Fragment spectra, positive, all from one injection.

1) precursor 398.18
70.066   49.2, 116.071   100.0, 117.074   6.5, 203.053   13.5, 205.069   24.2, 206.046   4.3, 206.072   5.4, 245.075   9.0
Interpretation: By mass alone: 116.071 C5H10NO2+, 70.066 C4H8N+. Possible markers: 70.066 (proline immonium). No formula scored well. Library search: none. RT = 306 s

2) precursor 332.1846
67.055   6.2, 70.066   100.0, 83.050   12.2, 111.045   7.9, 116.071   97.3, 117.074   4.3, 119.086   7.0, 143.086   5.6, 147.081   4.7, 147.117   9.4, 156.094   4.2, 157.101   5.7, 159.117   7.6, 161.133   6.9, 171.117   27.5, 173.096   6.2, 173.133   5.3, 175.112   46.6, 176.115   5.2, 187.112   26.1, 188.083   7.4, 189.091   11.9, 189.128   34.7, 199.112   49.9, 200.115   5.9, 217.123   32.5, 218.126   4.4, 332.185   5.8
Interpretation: By mass alone: 173.133 C13H17+, 171.117 C13H15+, 161.133 C12H17+, 159.117 C12H15+, 157.101 C12H13+, 147.117 C11H15+, 143.086 C11H11+, 119.086 C9H11+, 116.071 C5H10NO2+, 111.045 C6H7O2+, 83.050 C5H7O+, 70.066 C4H8N+, 67.055 C5H7+. Possible markers: 70.066 (proline immonium). No formula scored well. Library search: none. RT = 307 s

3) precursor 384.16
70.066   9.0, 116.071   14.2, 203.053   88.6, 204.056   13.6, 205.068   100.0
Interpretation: By mass alone: 116.071 C5H10NO2+, 70.066 C4H8N+. No formula scored well. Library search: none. RT = 301 s

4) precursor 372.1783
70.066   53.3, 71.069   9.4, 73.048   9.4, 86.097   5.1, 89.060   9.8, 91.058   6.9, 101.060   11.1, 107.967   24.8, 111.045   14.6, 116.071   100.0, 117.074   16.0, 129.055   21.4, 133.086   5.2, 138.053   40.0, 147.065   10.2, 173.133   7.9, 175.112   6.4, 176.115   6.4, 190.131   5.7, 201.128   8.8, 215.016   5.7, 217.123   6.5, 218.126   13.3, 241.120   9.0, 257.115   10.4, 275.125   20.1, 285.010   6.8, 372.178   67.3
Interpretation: By mass alone: 173.133 C13H17+, 116.071 C5H10NO2+, 111.045 C6H7O2+, 101.060 C5H9O2+, 89.060 C4H9O2+, 86.097 C5H12N+, 70.066 C4H8N+. Possible markers: 70.066 (proline immonium). No formula scored well. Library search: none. RT = 308 s

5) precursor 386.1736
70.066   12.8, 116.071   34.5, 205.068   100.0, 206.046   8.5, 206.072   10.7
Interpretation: By mass alone: 116.071 C5H10NO2+, 70.066 C4H8N+. No formula scored well. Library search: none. RT = 303 s

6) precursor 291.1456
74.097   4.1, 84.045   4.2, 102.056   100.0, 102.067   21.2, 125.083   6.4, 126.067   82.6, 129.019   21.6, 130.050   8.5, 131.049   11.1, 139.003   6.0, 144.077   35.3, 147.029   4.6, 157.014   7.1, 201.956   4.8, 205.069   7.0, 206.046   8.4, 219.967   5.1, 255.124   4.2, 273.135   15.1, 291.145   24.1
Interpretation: By mass alone: 144.077 C5H10N3O2+, 130.050 C5H8NO3+, 126.067 C5H8N3O+, 125.083 C5H9N4+, 102.067 C3H8N3O+, 102.056 C4H8NO2+. No formula scored well. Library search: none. RT = 299 s

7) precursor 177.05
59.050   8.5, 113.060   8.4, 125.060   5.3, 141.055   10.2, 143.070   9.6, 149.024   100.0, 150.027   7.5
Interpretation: No formula scored well. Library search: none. RT = 303 s

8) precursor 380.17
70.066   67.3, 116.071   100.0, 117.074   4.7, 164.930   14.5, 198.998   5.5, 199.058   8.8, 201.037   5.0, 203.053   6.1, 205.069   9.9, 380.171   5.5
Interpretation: By mass alone: 116.071 C5H10NO2+, 70.066 C4H8N+. Possible markers: 70.066 (proline immonium). No formula scored well. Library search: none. RT = 300 s

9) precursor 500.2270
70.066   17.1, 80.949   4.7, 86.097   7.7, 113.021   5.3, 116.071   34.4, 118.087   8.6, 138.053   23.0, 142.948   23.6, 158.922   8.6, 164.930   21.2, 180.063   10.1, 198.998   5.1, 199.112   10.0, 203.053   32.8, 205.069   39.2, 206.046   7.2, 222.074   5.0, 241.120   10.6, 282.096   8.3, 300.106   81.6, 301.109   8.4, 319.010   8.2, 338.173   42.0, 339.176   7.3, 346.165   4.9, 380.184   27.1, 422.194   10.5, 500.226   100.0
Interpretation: By mass alone: 118.087 C5H12NO2+, 116.071 C5H10NO2+, 86.097 C5H12N+, 70.066 C4H8N+. Possible markers: 70.066 (proline immonium). No formula scored well. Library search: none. RT = 305 s

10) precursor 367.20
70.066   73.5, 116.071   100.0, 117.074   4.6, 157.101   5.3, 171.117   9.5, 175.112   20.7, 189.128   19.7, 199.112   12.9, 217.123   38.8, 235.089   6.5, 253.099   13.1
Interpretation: By mass alone: 171.117 C13H15+, 157.101 C12H13+, 116.071 C5H10NO2+, 70.066 C4H8N+. Possible markers: 70.066 (proline immonium). No formula scored well. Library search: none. RT = 308 s

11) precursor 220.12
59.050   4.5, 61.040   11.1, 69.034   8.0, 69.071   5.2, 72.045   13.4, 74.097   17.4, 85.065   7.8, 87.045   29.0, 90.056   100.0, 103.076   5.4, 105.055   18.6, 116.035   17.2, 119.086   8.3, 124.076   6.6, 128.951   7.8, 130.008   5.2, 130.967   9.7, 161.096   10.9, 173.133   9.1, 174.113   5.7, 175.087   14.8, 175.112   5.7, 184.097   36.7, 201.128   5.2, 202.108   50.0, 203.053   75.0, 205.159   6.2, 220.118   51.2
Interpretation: By mass alone: 116.035 C4H6NO3+, 105.055 C4H9O3+, 103.076 C5H11O2+, 90.056 C3H8NO2+, 87.045 C4H7O2+, 85.065 C5H9O+, 74.097 C4H12N+, 72.045 C3H6NO+, 69.071 C5H9+, 69.034 C4H5O+. No formula scored well. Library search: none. RT = 303 s

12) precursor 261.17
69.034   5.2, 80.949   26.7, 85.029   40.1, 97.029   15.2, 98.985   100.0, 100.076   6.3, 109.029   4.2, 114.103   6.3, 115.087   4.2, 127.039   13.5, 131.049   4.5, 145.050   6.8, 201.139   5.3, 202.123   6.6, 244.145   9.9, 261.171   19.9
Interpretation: By mass alone: 114.103 C5H12N3+, 100.076 C5H10NO+, 85.029 C4H5O2+, 69.034 C4H5O+. No formula scored well. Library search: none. RT = 304 s

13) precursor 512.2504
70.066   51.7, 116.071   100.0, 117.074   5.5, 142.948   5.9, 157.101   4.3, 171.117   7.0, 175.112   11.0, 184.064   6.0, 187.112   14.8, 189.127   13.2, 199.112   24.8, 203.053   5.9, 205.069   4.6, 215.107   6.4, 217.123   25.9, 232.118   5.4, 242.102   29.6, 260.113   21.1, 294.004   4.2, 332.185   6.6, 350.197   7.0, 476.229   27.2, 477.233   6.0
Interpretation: By mass alone: 171.117 C13H15+, 116.071 C5H10NO2+, 70.066 C4H8N+. Possible markers: 70.066 (proline immonium). No formula scored well. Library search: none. RT = 309 s

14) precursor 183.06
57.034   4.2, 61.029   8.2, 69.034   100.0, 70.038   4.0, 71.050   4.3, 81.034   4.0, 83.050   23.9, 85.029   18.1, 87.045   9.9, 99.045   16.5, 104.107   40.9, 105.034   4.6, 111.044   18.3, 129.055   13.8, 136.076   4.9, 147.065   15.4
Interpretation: By mass alone: 83.050 C5H7O+, 69.034 C4H5O+. No formula scored well. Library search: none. RT = 302 s

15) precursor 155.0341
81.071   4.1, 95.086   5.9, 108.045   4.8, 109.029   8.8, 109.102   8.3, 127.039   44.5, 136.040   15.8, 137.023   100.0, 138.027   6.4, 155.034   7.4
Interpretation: By mass alone: 109.029 C6H5O2+. No formula scored well. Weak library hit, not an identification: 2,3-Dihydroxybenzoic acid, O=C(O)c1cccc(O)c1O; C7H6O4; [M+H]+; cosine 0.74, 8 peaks. RT = 299 s

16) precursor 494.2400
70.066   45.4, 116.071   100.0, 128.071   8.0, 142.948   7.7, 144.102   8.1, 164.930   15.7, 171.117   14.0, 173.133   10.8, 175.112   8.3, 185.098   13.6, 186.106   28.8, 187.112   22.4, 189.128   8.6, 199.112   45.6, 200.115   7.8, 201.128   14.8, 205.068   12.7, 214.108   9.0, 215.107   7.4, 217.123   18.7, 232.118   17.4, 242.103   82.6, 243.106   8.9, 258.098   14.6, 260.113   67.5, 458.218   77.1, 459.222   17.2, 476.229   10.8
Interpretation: By mass alone: 173.133 C13H17+, 171.117 C13H15+, 128.071 C6H10NO2+, 116.071 C5H10NO2+, 70.066 C4H8N+. Possible markers: 70.066 (proline immonium). No formula scored well. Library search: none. RT = 305 s

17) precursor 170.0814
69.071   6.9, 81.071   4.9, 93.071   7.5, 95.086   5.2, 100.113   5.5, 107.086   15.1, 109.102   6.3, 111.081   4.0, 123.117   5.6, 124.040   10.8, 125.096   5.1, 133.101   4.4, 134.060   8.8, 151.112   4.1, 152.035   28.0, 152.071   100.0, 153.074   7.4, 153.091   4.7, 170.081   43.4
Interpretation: By mass alone: 124.040 C6H6NO2+, 107.086 C8H11+, 95.086 C7H11+, 93.071 C7H9+, 69.071 C5H9+. No formula scored well. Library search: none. RT = 304 s

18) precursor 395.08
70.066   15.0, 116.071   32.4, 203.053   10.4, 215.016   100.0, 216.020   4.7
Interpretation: By mass alone: 116.071 C5H10NO2+, 70.066 C4H8N+. Possible markers: 70.066 (proline immonium). No formula scored well. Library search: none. RT = 302 s

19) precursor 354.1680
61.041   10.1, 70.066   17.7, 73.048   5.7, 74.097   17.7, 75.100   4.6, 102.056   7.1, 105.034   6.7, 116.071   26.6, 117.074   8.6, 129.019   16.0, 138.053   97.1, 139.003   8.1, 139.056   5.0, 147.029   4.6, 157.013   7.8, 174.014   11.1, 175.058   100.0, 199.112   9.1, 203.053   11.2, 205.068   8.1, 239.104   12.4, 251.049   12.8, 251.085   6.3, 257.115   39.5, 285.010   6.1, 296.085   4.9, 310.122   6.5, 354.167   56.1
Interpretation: By mass alone: 116.071 C5H10NO2+, 102.056 C4H8NO2+, 74.097 C4H12N+, 70.066 C4H8N+. Possible markers: 70.066 (proline immonium). No formula scored well. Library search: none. RT = 300 s

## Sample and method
Organism or sample type: Aspergillus aculeatus
Acquired on: Q Exactive
Data set: FAC-MS A terreus
Keywords: FAC-MS
Accession: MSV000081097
